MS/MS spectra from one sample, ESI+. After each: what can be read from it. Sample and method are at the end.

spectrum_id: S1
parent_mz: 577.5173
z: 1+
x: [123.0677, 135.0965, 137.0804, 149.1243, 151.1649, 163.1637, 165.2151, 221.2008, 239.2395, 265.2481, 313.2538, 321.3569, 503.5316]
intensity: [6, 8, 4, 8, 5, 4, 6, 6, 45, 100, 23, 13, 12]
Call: Tentative composition C37H69O4+. This scan alone may not settle the call. Much of the strong signal is not assigned to this ion. RT 23.3 min.

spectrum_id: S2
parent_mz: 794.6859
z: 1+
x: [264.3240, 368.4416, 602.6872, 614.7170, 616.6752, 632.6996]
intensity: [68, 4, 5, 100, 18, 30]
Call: Composition C48H92NO7+; not identified further. This scan alone may not settle the call. Much of the strong signal is not assigned to this ion. RT 24.4 min.

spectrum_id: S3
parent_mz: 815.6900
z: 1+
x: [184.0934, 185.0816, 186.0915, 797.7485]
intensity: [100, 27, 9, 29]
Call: Tentative composition C47H94N2O6P+. What was isolated is the M+2 isotope of that ion. RT 23.2 min.

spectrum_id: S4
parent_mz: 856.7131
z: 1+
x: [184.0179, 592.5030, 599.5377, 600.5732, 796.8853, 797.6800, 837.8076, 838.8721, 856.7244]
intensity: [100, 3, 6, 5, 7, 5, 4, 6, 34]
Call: Tentative composition C50H99NO7P+. This scan alone may not settle the call. Much of the strong signal is not assigned to this ion. RT 24.9 min.

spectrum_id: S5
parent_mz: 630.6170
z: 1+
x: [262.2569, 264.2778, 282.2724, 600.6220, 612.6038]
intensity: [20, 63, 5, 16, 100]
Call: Tentative composition C42H80NO2+. This scan alone may not settle the call. RT 24.5 min.

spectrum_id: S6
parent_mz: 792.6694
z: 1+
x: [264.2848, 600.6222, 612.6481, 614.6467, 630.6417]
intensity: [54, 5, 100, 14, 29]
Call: Composition C48H90NO7+; not identified further. This scan alone may not settle the call. RT 23.5 min.

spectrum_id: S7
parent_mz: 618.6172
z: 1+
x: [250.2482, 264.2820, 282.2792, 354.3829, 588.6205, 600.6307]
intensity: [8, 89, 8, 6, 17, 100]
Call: Tentative composition C41H80NO2+. This scan alone may not settle the call. RT 24.9 min.

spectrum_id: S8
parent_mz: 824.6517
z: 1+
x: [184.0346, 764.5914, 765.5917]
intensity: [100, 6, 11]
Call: Tentative composition C48H91NO7P+. Much of the strong signal is not assigned to this ion. RT 23.1 min.

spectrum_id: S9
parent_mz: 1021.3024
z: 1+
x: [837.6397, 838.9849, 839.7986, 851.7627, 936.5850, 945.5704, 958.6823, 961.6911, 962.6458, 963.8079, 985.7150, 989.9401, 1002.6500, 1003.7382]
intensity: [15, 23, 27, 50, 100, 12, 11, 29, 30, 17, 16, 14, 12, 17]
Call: Tentative composition C47H54N2NaO22+. Another ion of the same compound would help confirm this. Much of the strong signal is not assigned to this ion. RT 24.7 min.

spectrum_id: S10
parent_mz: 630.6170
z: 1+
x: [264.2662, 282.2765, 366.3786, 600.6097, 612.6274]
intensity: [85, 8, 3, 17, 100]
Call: Tentative composition C42H80NO2+. RT 24.4 min.

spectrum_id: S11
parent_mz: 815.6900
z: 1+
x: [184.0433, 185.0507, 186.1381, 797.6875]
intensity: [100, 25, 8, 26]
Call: Tentatively the lipid SM 42:2;O2 (C47H93N2O6P, [M+H]+). What was isolated is the M+2 isotope of that ion. RT 23.5 min.

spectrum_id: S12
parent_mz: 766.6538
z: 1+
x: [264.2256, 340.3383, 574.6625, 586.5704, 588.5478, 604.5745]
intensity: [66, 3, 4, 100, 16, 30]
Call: Likely the lipid HexCer 40:1;O2 (C46H89NO8, [M+H-H2O]+). This scan alone may not settle the call. RT 23.5 min.
Peaks:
586.5704 C40H74O2+•
588.5478 C39H72O3+•

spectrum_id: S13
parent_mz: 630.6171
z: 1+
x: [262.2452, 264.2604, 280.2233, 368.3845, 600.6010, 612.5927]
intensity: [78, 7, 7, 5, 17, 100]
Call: Tentative composition C42H80NO2+. This scan alone may not settle the call. Much of the strong signal is not assigned to this ion. RT 24.7 min.

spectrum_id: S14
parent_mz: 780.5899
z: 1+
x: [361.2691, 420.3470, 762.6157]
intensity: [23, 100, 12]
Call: Tentatively the lipid PE 40:3 (C45H84NO8P, [M+H-H2O]+). This scan alone may not settle the call. RT 23.1 min.
Peaks:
420.3470 C26H46NO3+

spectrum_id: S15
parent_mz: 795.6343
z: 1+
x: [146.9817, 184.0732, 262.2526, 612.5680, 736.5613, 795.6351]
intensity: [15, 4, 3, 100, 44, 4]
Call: Likely formula C44H89N2O6P ([M+Na]+, ion C44H89N2NaO6P+). Likely class: Sphingolipids. RT 22.9 min.
Peaks:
146.9817 C2H5NaO4P+
612.5680 C39H75NNaO2+
736.5613 C41H80NNaO6P+ (C3H9N lost)
795.6351 precursor

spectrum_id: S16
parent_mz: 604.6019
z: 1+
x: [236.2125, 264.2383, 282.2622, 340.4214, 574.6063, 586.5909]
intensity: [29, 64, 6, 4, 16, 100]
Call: Tentative composition C40H78NO2+. RT 24.6 min.
Peaks:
586.5909 C40H76NO+ (H2O lost)

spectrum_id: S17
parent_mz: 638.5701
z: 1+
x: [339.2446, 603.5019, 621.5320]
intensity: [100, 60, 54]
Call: Composition C39H76NO5+; not identified further. This scan alone may not settle the call. Much of the strong signal is not assigned to this ion. RT 23.3 min.

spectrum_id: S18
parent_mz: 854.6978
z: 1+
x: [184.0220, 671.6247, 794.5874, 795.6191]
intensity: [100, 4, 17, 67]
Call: Tentative composition C50H97NO7P+. This scan alone may not settle the call. Much of the strong signal is not assigned to this ion. RT 24.2 min.

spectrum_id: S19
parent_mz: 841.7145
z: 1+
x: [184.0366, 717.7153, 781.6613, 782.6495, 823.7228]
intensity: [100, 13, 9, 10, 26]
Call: Likely the lipid SM 44:2;O2 (C49H97N2O6P, [M+H]+). This scan alone may not settle the call. RT 24.2 min.
Peaks:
184.0366 C4H11NO5P+

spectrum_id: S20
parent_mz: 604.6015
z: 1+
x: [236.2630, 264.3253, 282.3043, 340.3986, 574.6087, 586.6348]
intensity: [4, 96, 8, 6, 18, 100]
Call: Tentative composition C40H78NO2+. This scan alone may not settle the call. Much of the strong signal is not assigned to this ion. RT 24.5 min.

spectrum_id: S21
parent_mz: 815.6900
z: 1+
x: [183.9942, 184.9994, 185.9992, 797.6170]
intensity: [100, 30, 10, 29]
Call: Tentative composition C47H94N2O6P+. What was isolated is the M+2 isotope of that ion. RT 23.3 min.

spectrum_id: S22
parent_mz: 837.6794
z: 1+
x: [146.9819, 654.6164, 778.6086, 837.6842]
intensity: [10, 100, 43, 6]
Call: Likely the lipid SM 42:1;O2 (C47H95N2O6P, [M+Na]+). RT 24.4 min.
Peaks:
146.9819 C2H5NaO4P+
778.6086 C44H86NNaO6P+ (C3H9N lost)
837.6842 precursor

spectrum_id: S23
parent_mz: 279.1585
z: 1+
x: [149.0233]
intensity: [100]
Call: Likely formula C16H22O4 ([M+H]+, ion C16H23O4+). Likely class: Benzene and substituted derivatives. RT 24.8 min.
Peaks:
149.0233 C8H5O3+
Ranked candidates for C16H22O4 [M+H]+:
Dibutyl phthalate, CCCCOC(=O)c1ccccc1C(=O)OCCCC 0.27
Diisobutyl phthalate, CC(C)COC(=O)c1ccccc1C(=O)OCC(C)C 0.05
Octyl hydrogen phthalate, CCCCCCCCOC(=O)c1ccccc1C(=O)O 0.05
something else 0.63

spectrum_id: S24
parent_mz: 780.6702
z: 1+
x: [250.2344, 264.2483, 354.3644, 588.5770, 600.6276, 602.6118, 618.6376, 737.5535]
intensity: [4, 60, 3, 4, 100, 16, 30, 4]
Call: Composition C47H90NO7+; not identified further. This scan alone may not settle the call. RT 24.0 min.

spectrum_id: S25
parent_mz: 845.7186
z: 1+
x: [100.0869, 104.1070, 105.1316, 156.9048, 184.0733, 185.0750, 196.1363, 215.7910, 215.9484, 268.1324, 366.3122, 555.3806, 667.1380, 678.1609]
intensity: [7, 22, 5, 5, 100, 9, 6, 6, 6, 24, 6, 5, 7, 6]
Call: By mass alone: 104.1070 C5H14NO+, 100.0869 C4H10N3+. Often a marker: 104.1070 (choline); isomers are possible. RT 23.3 min.

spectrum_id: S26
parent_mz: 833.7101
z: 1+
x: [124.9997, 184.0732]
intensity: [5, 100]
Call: Likely formula C47H97N2O7P ([M+H]+, ion C47H98N2O7P+). This scan alone may not settle the call. RT 23.8 min.
Peaks:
124.9997 C2H6O4P+
184.0732 C5H15NO4P+

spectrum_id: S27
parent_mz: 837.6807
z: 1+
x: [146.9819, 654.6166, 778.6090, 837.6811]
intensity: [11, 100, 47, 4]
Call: Likely the lipid SM 42:1;O2 (C47H95N2O6P, [M+Na]+). RT 24.1 min.
Peaks:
146.9819 C2H5NaO4P+
778.6090 C44H86NNaO6P+ (C3H9N lost)
837.6811 precursor

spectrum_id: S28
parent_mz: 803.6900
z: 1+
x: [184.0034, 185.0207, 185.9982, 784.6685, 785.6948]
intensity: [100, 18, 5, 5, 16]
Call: Tentative composition C46H94N2O6P+. What was isolated is the M+2 isotope of that ion. RT 23.9 min.

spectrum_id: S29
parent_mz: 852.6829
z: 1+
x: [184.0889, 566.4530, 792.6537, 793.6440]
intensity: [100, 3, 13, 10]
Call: Likely the lipid PC O-42:4 (C50H94NO7P, [M+H]+). This scan alone may not settle the call. RT 24.0 min.
Peaks:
793.6440 C48H90O6P+ (C2H5NO lost)

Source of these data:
MS platform: LTQ Velos ETD
Study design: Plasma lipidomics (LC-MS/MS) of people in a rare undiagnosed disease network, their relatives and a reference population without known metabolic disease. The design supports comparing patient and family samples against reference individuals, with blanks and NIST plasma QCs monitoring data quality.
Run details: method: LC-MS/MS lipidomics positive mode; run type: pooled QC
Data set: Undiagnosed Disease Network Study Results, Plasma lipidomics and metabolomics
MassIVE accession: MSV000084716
